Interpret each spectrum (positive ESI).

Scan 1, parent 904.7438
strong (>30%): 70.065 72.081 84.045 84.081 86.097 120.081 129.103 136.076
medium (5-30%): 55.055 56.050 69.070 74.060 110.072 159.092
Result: Small ions: 159.092 C10H11N2+, 136.076 C8H10NO+, 129.103 C6H13N2O+, 120.081 C8H10N+, 86.097 C5H12N+, 84.081 C5H10N+, 84.045 C4H6NO+, 74.060 C3H8NO+, 72.081 C4H10N+, 70.065 C4H8N+, 69.070 C5H9+, 56.050 C3H6N+, 55.055 C4H7+. Often a marker: 136.076 (tyrosine immonium), 120.081 (phenylalanine immonium), 86.097 (leucine or isoleucine immonium); isomers are possible. It comes off at 4.9 min.

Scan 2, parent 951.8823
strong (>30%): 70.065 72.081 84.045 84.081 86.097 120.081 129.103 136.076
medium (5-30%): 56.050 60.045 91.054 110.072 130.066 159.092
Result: Small ions: 159.092 C10H11N2+, 136.076 C8H10NO+, 130.066 C9H8N+, 120.081 C8H10N+, 91.054 C7H7+, 86.097 C5H12N+, 84.081 C5H10N+, 84.045 C4H6NO+, 72.081 C4H10N+, 70.065 C4H8N+, 60.045 C2H6NO+, 56.050 C3H6N+. Often a marker: 159.092 (tryptophan immonium), 136.076 (tyrosine immonium), 120.081 (phenylalanine immonium); isomers are possible. It comes off at 4.9 min.

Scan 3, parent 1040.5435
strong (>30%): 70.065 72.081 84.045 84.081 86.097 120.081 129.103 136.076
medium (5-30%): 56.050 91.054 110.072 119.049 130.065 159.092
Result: Small ions: 159.092 C10H11N2+, 136.076 C8H10NO+, 130.065 C9H8N+, 129.103 C6H13N2O+, 120.081 C8H10N+, 91.054 C7H7+, 86.097 C5H12N+, 84.081 C5H10N+, 84.045 C4H6NO+, 72.081 C4H10N+, 70.065 C4H8N+, 56.050 C3H6N+. Often a marker: 159.092 (tryptophan immonium), 136.076 (tyrosine immonium), 120.081 (phenylalanine immonium); isomers are possible. It comes off at 4.9 min.

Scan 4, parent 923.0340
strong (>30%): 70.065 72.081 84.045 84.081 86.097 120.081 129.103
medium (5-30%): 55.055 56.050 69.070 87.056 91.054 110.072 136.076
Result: Small ions: 136.076 C8H10NO+, 129.103 C6H13N2O+, 120.081 C8H10N+, 91.054 C7H7+, 87.056 C3H7N2O+, 86.097 C5H12N+, 84.081 C5H10N+, 84.045 C4H6NO+, 72.081 C4H10N+, 70.065 C4H8N+, 69.070 C5H9+, 56.050 C3H6N+, 55.055 C4H7+. Often a marker: 136.076 (tyrosine immonium), 120.081 (phenylalanine immonium), 86.097 (leucine or isoleucine immonium); isomers are possible. It comes off at 4.9 min.

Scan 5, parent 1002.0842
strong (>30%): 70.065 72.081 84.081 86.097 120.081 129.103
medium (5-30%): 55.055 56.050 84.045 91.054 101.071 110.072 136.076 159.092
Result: Small ions: 159.092 C10H11N2+, 136.076 C8H10NO+, 129.103 C6H13N2O+, 120.081 C8H10N+, 101.071 C4H9N2O+, 91.054 C7H7+, 86.097 C5H12N+, 84.081 C5H10N+, 84.045 C4H6NO+, 72.081 C4H10N+, 70.065 C4H8N+, 56.050 C3H6N+, 55.055 C4H7+. Often a marker: 136.076 (tyrosine immonium), 120.081 (phenylalanine immonium), 86.097 (leucine or isoleucine immonium); isomers are possible. It comes off at 4.9 min.

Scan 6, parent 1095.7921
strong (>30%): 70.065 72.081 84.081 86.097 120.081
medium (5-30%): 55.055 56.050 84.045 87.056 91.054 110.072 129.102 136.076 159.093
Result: Small ions: 136.076 C8H10NO+, 120.081 C8H10N+, 91.054 C7H7+, 87.056 C3H7N2O+, 86.097 C5H12N+, 84.081 C5H10N+, 84.045 C4H6NO+, 72.081 C4H10N+, 70.065 C4H8N+, 56.050 C3H6N+, 55.055 C4H7+. Often a marker: 136.076 (tyrosine immonium), 120.081 (phenylalanine immonium), 86.097 (leucine or isoleucine immonium); isomers are possible. It comes off at 4.9 min.

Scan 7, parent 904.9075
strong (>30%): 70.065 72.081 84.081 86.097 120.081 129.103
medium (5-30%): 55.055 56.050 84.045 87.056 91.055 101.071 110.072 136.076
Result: Small ions: 136.076 C8H10NO+, 129.103 C6H13N2O+, 120.081 C8H10N+, 101.071 C4H9N2O+, 91.055 C7H7+, 87.056 C3H7N2O+, 86.097 C5H12N+, 84.081 C5H10N+, 84.045 C4H6NO+, 72.081 C4H10N+, 70.065 C4H8N+, 56.050 C3H6N+, 55.055 C4H7+. Often a marker: 136.076 (tyrosine immonium), 120.081 (phenylalanine immonium), 86.097 (leucine or isoleucine immonium); isomers are possible. It comes off at 4.9 min.

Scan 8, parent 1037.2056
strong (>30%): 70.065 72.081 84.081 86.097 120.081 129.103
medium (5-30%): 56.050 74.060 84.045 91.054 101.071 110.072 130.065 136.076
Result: Small ions: 136.076 C8H10NO+, 130.065 C9H8N+, 129.103 C6H13N2O+, 120.081 C8H10N+, 101.071 C4H9N2O+, 91.054 C7H7+, 86.097 C5H12N+, 84.081 C5H10N+, 84.045 C4H6NO+, 74.060 C3H8NO+, 72.081 C4H10N+, 70.065 C4H8N+, 56.050 C3H6N+. Often a marker: 136.076 (tyrosine immonium), 120.081 (phenylalanine immonium), 86.097 (leucine or isoleucine immonium); isomers are possible. It comes off at 4.9 min.

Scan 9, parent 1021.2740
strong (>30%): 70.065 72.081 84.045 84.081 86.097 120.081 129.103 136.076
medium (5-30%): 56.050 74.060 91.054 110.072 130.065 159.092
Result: Small ions: 159.092 C10H11N2+, 136.076 C8H10NO+, 130.065 C9H8N+, 129.103 C6H13N2O+, 120.081 C8H10N+, 91.054 C7H7+, 86.097 C5H12N+, 84.081 C5H10N+, 84.045 C4H6NO+, 74.060 C3H8NO+, 72.081 C4H10N+, 70.065 C4H8N+, 56.050 C3H6N+. Often a marker: 136.076 (tyrosine immonium), 120.081 (phenylalanine immonium), 86.097 (leucine or isoleucine immonium); isomers are possible. It comes off at 4.9 min.

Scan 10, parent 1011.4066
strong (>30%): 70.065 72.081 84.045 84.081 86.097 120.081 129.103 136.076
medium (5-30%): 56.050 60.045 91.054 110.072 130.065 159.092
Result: Small ions: 159.092 C10H11N2+, 136.076 C8H10NO+, 130.065 C9H8N+, 129.103 C6H13N2O+, 120.081 C8H10N+, 91.054 C7H7+, 86.097 C5H12N+, 84.081 C5H10N+, 84.045 C4H6NO+, 72.081 C4H10N+, 70.065 C4H8N+, 60.045 C2H6NO+, 56.050 C3H6N+. Often a marker: 159.092 (tryptophan immonium), 136.076 (tyrosine immonium), 120.081 (phenylalanine immonium); isomers are possible. It comes off at 4.9 min.

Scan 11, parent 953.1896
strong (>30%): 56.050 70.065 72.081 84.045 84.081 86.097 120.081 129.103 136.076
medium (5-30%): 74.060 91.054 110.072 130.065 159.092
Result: Small ions: 159.092 C10H11N2+, 136.076 C8H10NO+, 130.065 C9H8N+, 120.081 C8H10N+, 91.054 C7H7+, 86.097 C5H12N+, 84.081 C5H10N+, 84.045 C4H6NO+, 74.060 C3H8NO+, 72.081 C4H10N+, 70.065 C4H8N+, 56.050 C3H6N+. Often a marker: 159.092 (tryptophan immonium), 136.076 (tyrosine immonium), 120.081 (phenylalanine immonium); isomers are possible. It comes off at 4.9 min.

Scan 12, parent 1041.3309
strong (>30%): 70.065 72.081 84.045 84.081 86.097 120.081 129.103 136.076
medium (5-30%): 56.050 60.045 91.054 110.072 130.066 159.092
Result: Small ions: 159.092 C10H11N2+, 136.076 C8H10NO+, 130.066 C9H8N+, 129.103 C6H13N2O+, 120.081 C8H10N+, 91.054 C7H7+, 86.097 C5H12N+, 84.081 C5H10N+, 84.045 C4H6NO+, 72.081 C4H10N+, 70.065 C4H8N+, 60.045 C2H6NO+, 56.050 C3H6N+. Often a marker: 159.092 (tryptophan immonium), 136.076 (tyrosine immonium), 120.081 (phenylalanine immonium); isomers are possible. It comes off at 4.9 min.

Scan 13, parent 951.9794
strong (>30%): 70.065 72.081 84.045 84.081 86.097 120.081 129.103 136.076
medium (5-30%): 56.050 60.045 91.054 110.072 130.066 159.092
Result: Small ions: 159.092 C10H11N2+, 136.076 C8H10NO+, 130.066 C9H8N+, 120.081 C8H10N+, 91.054 C7H7+, 86.097 C5H12N+, 84.081 C5H10N+, 84.045 C4H6NO+, 72.081 C4H10N+, 70.065 C4H8N+, 60.045 C2H6NO+, 56.050 C3H6N+. Often a marker: 159.092 (tryptophan immonium), 136.076 (tyrosine immonium), 120.081 (phenylalanine immonium); isomers are possible. It comes off at 4.9 min.

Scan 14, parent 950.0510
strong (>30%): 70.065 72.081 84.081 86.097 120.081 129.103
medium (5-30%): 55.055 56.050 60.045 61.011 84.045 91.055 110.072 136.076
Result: Small ions: 136.076 C8H10NO+, 129.103 C6H13N2O+, 120.081 C8H10N+, 91.055 C7H7+, 86.097 C5H12N+, 84.081 C5H10N+, 84.045 C4H6NO+, 72.081 C4H10N+, 70.065 C4H8N+, 60.045 C2H6NO+, 56.050 C3H6N+, 55.055 C4H7+. Often a marker: 136.076 (tyrosine immonium), 120.081 (phenylalanine immonium), 86.097 (leucine or isoleucine immonium); isomers are possible. It comes off at 4.9 min.

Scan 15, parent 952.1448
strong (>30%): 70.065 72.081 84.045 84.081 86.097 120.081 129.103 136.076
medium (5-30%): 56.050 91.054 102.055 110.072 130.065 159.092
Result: Small ions: 159.092 C10H11N2+, 136.076 C8H10NO+, 130.065 C9H8N+, 129.103 C6H13N2O+, 120.081 C8H10N+, 102.055 C4H8NO2+, 91.054 C7H7+, 86.097 C5H12N+, 84.081 C5H10N+, 84.045 C4H6NO+, 72.081 C4H10N+, 70.065 C4H8N+, 56.050 C3H6N+. Often a marker: 159.092 (tryptophan immonium), 136.076 (tyrosine immonium), 120.081 (phenylalanine immonium); isomers are possible. It comes off at 4.9 min.

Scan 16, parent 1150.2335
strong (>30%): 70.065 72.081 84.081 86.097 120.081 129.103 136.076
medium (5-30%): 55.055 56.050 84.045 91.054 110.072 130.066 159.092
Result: Small ions: 159.092 C10H11N2+, 136.076 C8H10NO+, 130.066 C9H8N+, 129.103 C6H13N2O+, 120.081 C8H10N+, 91.054 C7H7+, 86.097 C5H12N+, 84.081 C5H10N+, 84.045 C4H6NO+, 72.081 C4H10N+, 70.065 C4H8N+, 56.050 C3H6N+, 55.055 C4H7+. Often a marker: 159.092 (tryptophan immonium), 136.076 (tyrosine immonium), 120.081 (phenylalanine immonium); isomers are possible. It comes off at 4.9 min.

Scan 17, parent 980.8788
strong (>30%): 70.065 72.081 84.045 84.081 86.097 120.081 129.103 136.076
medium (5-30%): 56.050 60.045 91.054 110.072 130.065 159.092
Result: Small ions: 159.092 C10H11N2+, 136.076 C8H10NO+, 130.065 C9H8N+, 120.081 C8H10N+, 91.054 C7H7+, 86.097 C5H12N+, 84.081 C5H10N+, 84.045 C4H6NO+, 72.081 C4H10N+, 70.065 C4H8N+, 60.045 C2H6NO+, 56.050 C3H6N+. Often a marker: 159.092 (tryptophan immonium), 136.076 (tyrosine immonium), 120.081 (phenylalanine immonium); isomers are possible. It comes off at 4.9 min.

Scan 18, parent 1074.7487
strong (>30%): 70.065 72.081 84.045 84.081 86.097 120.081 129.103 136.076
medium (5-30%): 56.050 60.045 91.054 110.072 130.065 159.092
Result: Small ions: 159.092 C10H11N2+, 136.076 C8H10NO+, 130.065 C9H8N+, 120.081 C8H10N+, 91.054 C7H7+, 86.097 C5H12N+, 84.081 C5H10N+, 84.045 C4H6NO+, 72.081 C4H10N+, 70.065 C4H8N+, 60.045 C2H6NO+, 56.050 C3H6N+. Often a marker: 159.092 (tryptophan immonium), 136.076 (tyrosine immonium), 120.081 (phenylalanine immonium); isomers are possible. It comes off at 5.0 min.

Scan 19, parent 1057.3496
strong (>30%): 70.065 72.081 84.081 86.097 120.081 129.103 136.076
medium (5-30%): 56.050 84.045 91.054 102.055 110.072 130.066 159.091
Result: Small ions: 159.091 C10H11N2+, 136.076 C8H10NO+, 130.066 C9H8N+, 120.081 C8H10N+, 102.055 C4H8NO2+, 91.054 C7H7+, 86.097 C5H12N+, 84.081 C5H10N+, 84.045 C4H6NO+, 72.081 C4H10N+, 70.065 C4H8N+, 56.050 C3H6N+. Often a marker: 136.076 (tyrosine immonium), 120.081 (phenylalanine immonium), 86.097 (leucine or isoleucine immonium); isomers are possible. It comes off at 5.0 min.

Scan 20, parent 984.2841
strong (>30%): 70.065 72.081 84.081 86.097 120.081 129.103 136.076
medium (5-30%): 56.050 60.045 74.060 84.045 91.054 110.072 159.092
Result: Small ions: 159.092 C10H11N2+, 136.076 C8H10NO+, 129.103 C6H13N2O+, 120.081 C8H10N+, 91.054 C7H7+, 86.097 C5H12N+, 84.081 C5H10N+, 84.045 C4H6NO+, 74.060 C3H8NO+, 72.081 C4H10N+, 70.065 C4H8N+, 60.045 C2H6NO+, 56.050 C3H6N+. Often a marker: 136.076 (tyrosine immonium), 120.081 (phenylalanine immonium), 86.097 (leucine or isoleucine immonium); isomers are possible. It comes off at 5.0 min.

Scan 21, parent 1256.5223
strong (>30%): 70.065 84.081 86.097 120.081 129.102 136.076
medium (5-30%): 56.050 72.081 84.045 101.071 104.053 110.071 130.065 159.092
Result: Small ions: 159.092 C10H11N2+, 136.076 C8H10NO+, 130.065 C9H8N+, 120.081 C8H10N+, 110.071 C5H8N3+, 101.071 C4H9N2O+, 86.097 C5H12N+, 84.081 C5H10N+, 84.045 C4H6NO+, 72.081 C4H10N+, 70.065 C4H8N+, 56.050 C3H6N+. Often a marker: 136.076 (tyrosine immonium), 120.081 (phenylalanine immonium), 110.071 (histidine immonium); isomers are possible. It comes off at 5.0 min.

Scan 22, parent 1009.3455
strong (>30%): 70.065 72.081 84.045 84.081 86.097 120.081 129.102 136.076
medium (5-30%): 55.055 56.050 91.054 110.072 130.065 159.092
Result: Small ions: 159.092 C10H11N2+, 136.076 C8H10NO+, 130.065 C9H8N+, 120.081 C8H10N+, 91.054 C7H7+, 86.097 C5H12N+, 84.081 C5H10N+, 84.045 C4H6NO+, 72.081 C4H10N+, 70.065 C4H8N+, 56.050 C3H6N+, 55.055 C4H7+. Often a marker: 159.092 (tryptophan immonium), 136.076 (tyrosine immonium), 120.081 (phenylalanine immonium); isomers are possible. It comes off at 5.0 min.

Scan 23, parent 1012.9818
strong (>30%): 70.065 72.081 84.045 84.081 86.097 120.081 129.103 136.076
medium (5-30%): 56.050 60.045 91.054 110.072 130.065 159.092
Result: Small ions: 159.092 C10H11N2+, 130.065 C9H8N+, 120.081 C8H10N+, 91.054 C7H7+, 86.097 C5H12N+, 84.081 C5H10N+, 84.045 C4H6NO+, 72.081 C4H10N+, 70.065 C4H8N+, 60.045 C2H6NO+, 56.050 C3H6N+. Often a marker: 159.092 (tryptophan immonium), 120.081 (phenylalanine immonium), 86.097 (leucine or isoleucine immonium); isomers are possible. It comes off at 5.0 min.

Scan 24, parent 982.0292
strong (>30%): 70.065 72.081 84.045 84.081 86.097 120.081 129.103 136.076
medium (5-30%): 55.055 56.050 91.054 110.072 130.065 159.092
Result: Small ions: 159.092 C10H11N2+, 136.076 C8H10NO+, 130.065 C9H8N+, 129.103 C6H13N2O+, 120.081 C8H10N+, 91.054 C7H7+, 86.097 C5H12N+, 84.081 C5H10N+, 84.045 C4H6NO+, 72.081 C4H10N+, 70.065 C4H8N+, 56.050 C3H6N+, 55.055 C4H7+. Often a marker: 159.092 (tryptophan immonium), 136.076 (tyrosine immonium), 120.081 (phenylalanine immonium); isomers are possible. It comes off at 5.0 min.

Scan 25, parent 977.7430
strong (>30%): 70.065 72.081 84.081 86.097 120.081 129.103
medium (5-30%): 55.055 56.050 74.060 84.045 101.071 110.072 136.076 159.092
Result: Small ions: 159.092 C10H11N2+, 136.076 C8H10NO+, 129.103 C6H13N2O+, 120.081 C8H10N+, 101.071 C4H9N2O+, 86.097 C5H12N+, 84.081 C5H10N+, 84.045 C4H6NO+, 74.060 C3H8NO+, 72.081 C4H10N+, 70.065 C4H8N+, 56.050 C3H6N+, 55.055 C4H7+. Often a marker: 136.076 (tyrosine immonium), 120.081 (phenylalanine immonium), 86.097 (leucine or isoleucine immonium); isomers are possible. It comes off at 5.0 min.

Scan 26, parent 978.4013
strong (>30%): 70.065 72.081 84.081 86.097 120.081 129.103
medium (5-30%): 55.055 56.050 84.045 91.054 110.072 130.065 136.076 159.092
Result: Small ions: 159.092 C10H11N2+, 136.076 C8H10NO+, 130.065 C9H8N+, 129.103 C6H13N2O+, 120.081 C8H10N+, 110.072 C5H8N3+, 91.054 C7H7+, 86.097 C5H12N+, 84.081 C5H10N+, 84.045 C4H6NO+, 72.081 C4H10N+, 70.065 C4H8N+, 56.050 C3H6N+, 55.055 C4H7+. Often a marker: 136.076 (tyrosine immonium), 120.081 (phenylalanine immonium), 110.072 (histidine immonium); isomers are possible. It comes off at 5.0 min.

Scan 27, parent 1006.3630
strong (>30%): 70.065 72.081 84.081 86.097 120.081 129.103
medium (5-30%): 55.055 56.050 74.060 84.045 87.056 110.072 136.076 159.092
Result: Small ions: 159.092 C10H11N2+, 120.081 C8H10N+, 87.056 C3H7N2O+, 86.097 C5H12N+, 84.081 C5H10N+, 84.045 C4H6NO+, 74.060 C3H8NO+, 72.081 C4H10N+, 70.065 C4H8N+, 56.050 C3H6N+, 55.055 C4H7+. Often a marker: 120.081 (phenylalanine immonium), 86.097 (leucine or isoleucine immonium), 84.081 (lysine or pipecolate immonium); isomers are possible. It comes off at 5.0 min.

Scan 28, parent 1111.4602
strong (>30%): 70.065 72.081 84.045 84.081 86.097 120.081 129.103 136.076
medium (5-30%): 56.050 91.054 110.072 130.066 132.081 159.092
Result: Small ions: 159.092 C10H11N2+, 136.076 C8H10NO+, 132.081 C9H10N+, 130.066 C9H8N+, 129.103 C6H13N2O+, 120.081 C8H10N+, 91.054 C7H7+, 86.097 C5H12N+, 84.081 C5H10N+, 84.045 C4H6NO+, 72.081 C4H10N+, 70.065 C4H8N+, 56.050 C3H6N+. Often a marker: 159.092 (tryptophan immonium), 136.076 (tyrosine immonium), 120.081 (phenylalanine immonium); isomers are possible. It comes off at 5.0 min.

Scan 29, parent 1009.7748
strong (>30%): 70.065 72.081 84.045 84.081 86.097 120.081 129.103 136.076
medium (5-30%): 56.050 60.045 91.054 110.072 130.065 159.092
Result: Small ions: 159.092 C10H11N2+, 136.076 C8H10NO+, 130.065 C9H8N+, 129.103 C6H13N2O+, 120.081 C8H10N+, 91.054 C7H7+, 86.097 C5H12N+, 84.081 C5H10N+, 84.045 C4H6NO+, 72.081 C4H10N+, 70.065 C4H8N+, 60.045 C2H6NO+, 56.050 C3H6N+. Often a marker: 159.092 (tryptophan immonium), 136.076 (tyrosine immonium), 120.081 (phenylalanine immonium); isomers are possible. It comes off at 5.0 min.

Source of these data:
Species: Mus musculus
Acquired on: Q Exactive
Sample: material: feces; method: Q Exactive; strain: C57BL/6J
Title: Hyperglycemic Gut Antibiotic Resilience
Repository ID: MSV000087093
